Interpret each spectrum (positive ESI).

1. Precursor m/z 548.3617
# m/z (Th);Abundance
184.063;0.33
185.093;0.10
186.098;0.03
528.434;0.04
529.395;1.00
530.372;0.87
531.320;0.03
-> Best ion formula, uncertain: C28H53NO7P+. The selected precursor is its M+2 isotope peak. RT 439 s.

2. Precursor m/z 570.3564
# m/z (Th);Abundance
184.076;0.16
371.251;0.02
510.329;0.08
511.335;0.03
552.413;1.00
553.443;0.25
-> Best ion formula, uncertain: C30H53NO7P+. A better scan would help confirm this. Some main peaks are unassigned, so the spectrum may be mixed. RT 439 s.

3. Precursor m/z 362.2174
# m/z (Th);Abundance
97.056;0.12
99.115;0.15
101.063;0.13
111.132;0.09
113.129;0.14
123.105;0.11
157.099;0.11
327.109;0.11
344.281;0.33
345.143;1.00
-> The ion is C17H32NO7+. A better scan would help confirm this. RT 442 s.

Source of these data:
Instrument: LTQ Velos ETD
Sample: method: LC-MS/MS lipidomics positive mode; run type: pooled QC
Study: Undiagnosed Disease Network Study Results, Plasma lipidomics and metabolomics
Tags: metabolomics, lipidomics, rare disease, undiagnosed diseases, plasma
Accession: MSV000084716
